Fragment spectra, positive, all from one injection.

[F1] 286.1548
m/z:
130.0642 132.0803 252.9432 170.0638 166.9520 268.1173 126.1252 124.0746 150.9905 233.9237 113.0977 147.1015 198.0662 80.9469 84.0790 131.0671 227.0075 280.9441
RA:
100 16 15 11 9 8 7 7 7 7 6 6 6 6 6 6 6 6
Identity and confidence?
Likely formula C16H19N3O2 ([M+H]+, ion C16H20N3O2+). RT = 3.0 min

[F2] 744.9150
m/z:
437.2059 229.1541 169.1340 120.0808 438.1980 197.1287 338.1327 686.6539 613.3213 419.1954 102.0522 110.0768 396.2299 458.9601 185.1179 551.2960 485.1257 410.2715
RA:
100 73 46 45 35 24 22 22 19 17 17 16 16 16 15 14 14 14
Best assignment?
Small ions: 169.1340 C9H17N2O+, 120.0808 C8H10N+. Possible markers: 120.0808 (phenylalanine immonium). RT = 3.4 min

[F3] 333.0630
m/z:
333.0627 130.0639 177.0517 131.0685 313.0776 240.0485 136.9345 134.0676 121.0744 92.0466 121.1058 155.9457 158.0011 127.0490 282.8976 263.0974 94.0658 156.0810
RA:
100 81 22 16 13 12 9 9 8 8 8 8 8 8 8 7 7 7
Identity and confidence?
The ion is C12H14N4NaO4S+. This ion alone may not settle the call. RT = 3.4 min

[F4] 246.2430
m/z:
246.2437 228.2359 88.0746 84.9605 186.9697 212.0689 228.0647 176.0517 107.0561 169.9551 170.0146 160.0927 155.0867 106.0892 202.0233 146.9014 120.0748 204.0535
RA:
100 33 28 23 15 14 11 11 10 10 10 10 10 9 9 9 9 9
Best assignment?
Ion formula probably C14H32NO2+. RT = 3.6 min

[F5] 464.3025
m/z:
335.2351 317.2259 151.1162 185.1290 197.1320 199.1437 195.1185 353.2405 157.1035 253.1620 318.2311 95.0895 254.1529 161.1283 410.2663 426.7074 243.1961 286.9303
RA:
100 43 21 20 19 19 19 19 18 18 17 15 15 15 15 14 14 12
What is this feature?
The ion is C26H42NO6+. A better scan would help confirm this. RT = 3.9 min

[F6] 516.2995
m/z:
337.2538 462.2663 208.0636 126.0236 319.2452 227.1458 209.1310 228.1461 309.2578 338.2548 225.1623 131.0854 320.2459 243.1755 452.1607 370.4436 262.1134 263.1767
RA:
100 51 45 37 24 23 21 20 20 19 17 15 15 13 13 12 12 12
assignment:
[C24H33O+ loss of C2H13NO6S] [C26H40NO4S+ loss of 3 H2O] [C7H14NO4S+] - [C21H35S+ loss of C5H11NO7] [C13H23OS+] - - [C23H33+] - - [C10H11+] - [C17H23O+] - - - -
Which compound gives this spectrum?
Tentatively Taurocholic acid, CC(CCC(=O)NCCS(=O)(=O)O)C1CCC2C3C(O)CC4CC(O)CCC4(C)C3CC(O)C12C or a related isomer (C26H45NO7S, [M+H]+). Estimated probability 0.58. RT = 4.0 min

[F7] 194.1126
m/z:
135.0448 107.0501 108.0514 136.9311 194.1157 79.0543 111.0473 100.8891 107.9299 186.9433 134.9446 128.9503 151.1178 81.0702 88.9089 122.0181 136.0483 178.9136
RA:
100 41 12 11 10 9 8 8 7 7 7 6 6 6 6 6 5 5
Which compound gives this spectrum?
Unknown. RT = 4.1 min

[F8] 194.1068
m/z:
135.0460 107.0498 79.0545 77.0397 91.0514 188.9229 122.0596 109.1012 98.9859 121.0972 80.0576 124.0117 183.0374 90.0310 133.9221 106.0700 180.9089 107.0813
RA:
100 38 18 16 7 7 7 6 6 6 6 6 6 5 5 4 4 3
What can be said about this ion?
Small ions: 121.0972 C4H13N2O2+. RT = 4.1 min

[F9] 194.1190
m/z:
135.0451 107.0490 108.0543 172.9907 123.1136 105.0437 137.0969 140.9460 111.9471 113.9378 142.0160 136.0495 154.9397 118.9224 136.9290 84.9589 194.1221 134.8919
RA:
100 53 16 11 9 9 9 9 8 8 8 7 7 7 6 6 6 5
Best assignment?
Losses from the precursor: C3H9N to 135.0451. Small ions: 137.0969 C9H13O+, 107.0490 C7H7O+. RT = 4.2 min

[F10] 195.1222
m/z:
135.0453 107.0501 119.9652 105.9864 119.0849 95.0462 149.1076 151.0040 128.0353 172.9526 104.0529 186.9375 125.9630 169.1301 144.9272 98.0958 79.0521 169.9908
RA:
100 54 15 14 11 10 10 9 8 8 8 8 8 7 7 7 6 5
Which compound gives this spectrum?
Small ions: 98.0958 C6H12N+. RT = 4.2 min

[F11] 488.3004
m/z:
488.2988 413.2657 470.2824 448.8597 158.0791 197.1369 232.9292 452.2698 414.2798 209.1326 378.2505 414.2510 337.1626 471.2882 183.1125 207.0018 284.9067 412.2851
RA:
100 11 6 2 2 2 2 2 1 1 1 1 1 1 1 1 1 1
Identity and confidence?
Ion formula probably C26H43NNaO6+. RT = 4.2 min

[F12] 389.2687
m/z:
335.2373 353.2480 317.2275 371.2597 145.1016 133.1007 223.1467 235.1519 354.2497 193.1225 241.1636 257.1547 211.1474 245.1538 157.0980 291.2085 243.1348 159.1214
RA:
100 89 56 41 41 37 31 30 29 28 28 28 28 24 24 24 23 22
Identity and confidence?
Likely 7-Ketodeoxycholic acid, CC(CCC(=O)O)C1CCC2C3C(=O)CC4CC(O)CCC4(C)C3CC(O)C12C (C24H38O5, [M+H-H2O]+). RT = 4.4 min

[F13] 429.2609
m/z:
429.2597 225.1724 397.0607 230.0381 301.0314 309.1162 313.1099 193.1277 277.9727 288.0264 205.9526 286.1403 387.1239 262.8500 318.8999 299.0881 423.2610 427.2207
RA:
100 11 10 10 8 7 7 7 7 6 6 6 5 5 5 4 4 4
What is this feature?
The ion is C24H38NaO5+. A better scan would help confirm this. RT = 4.4 min

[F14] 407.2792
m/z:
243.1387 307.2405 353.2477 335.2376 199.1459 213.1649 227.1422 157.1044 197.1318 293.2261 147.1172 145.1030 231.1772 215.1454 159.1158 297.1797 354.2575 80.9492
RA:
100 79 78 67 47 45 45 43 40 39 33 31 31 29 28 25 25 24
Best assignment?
The ion is C24H39O5+. RT = 4.5 min

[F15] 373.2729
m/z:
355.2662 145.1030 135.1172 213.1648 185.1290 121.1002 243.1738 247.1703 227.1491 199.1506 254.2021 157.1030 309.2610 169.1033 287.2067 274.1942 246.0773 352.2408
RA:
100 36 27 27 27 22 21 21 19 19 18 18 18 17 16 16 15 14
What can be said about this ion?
Ion formula probably C24H37O3+. Much of the strong signal is not assigned to this ion. RT = 4.5 min

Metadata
Species: Parabacteroides
Instrument: maXis
This injection: time: 72 h anaerobic incubation; extract: methanol; method: polar C18 reverse phase, positive ESI, maXis Q-ToF; medium: fecal culture medium with bile salts; material: bacterial culture; strain: Parabacteroides sp. D13
Data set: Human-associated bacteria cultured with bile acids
